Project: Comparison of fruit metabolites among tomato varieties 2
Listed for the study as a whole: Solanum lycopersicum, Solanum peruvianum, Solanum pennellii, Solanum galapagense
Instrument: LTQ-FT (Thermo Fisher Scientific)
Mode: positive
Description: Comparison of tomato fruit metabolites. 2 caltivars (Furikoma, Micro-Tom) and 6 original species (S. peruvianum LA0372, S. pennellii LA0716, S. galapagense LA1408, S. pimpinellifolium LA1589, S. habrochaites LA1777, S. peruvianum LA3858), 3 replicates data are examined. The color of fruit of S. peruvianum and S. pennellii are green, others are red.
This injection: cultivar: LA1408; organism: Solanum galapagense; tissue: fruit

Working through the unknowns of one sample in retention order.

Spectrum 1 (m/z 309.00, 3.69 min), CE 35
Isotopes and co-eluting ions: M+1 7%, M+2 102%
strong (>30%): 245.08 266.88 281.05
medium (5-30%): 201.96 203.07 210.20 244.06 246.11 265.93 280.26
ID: Likely siloxane background ion. A better scan would help confirm this.

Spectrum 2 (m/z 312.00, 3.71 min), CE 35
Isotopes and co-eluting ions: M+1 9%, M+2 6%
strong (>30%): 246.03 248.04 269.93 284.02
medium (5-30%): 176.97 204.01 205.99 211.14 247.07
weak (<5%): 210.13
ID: Likely inorganic or metal-containing ion. A better scan would help confirm this.

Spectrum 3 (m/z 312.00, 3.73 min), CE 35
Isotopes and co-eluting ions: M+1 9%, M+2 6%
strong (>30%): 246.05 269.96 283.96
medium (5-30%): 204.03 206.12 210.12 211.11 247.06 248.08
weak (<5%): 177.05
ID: Likely inorganic or metal-containing ion. A better scan would help confirm this.

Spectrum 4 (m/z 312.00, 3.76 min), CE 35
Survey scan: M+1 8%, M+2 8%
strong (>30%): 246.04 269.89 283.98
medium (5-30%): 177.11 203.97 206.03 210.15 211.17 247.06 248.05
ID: Likely inorganic or metal-containing ion. A better scan would help confirm this.

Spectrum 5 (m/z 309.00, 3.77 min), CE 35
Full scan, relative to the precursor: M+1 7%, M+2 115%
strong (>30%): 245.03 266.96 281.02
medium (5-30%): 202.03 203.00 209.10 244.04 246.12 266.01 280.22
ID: Likely siloxane background ion. A better scan would help confirm this.

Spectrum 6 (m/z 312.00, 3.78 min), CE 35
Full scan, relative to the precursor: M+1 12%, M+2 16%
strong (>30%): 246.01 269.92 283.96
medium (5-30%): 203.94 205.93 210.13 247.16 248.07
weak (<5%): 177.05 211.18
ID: Likely inorganic or metal-containing ion. A better scan would help confirm this.

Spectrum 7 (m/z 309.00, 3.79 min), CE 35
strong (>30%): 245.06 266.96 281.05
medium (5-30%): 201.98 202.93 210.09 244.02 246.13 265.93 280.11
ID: Likely siloxane background ion.

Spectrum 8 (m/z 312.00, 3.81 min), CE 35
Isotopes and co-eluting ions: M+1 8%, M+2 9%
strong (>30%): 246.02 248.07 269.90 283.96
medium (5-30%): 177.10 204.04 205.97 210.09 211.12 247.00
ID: Likely metal adduct ion. A better scan would help confirm this.

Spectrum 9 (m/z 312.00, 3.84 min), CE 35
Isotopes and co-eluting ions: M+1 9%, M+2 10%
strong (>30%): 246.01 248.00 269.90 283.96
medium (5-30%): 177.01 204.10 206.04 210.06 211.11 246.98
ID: Likely inorganic or metal-containing ion. A better scan would help confirm this.

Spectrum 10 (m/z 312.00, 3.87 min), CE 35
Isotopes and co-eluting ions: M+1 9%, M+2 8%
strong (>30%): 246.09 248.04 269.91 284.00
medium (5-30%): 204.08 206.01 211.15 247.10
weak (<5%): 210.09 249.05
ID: Likely inorganic or metal-containing ion. A better scan would help confirm this.

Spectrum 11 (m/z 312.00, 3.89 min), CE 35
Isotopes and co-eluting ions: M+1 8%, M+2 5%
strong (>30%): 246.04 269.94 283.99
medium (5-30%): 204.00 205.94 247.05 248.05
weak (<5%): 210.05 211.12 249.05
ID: Likely inorganic or metal-containing ion. A better scan would help confirm this.

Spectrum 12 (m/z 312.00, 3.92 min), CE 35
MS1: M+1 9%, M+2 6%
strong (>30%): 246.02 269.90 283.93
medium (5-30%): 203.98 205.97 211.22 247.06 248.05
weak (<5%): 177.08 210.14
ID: Likely metal adduct ion. A better scan would help confirm this.

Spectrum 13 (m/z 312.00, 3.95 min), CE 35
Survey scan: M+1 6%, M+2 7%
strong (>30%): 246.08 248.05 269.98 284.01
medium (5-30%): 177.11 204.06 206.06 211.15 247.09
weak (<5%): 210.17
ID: Likely inorganic or metal-containing ion. A better scan would help confirm this.

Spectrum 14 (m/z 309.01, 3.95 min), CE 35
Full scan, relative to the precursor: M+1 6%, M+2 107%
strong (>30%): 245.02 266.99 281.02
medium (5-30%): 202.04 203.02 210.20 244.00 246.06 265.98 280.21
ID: Likely siloxane background ion. A better scan would help confirm this.

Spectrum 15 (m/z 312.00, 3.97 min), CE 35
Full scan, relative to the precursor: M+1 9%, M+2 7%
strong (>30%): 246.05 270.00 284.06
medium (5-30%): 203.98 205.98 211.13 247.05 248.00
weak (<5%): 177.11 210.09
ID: Likely inorganic or metal-containing ion. A better scan would help confirm this.
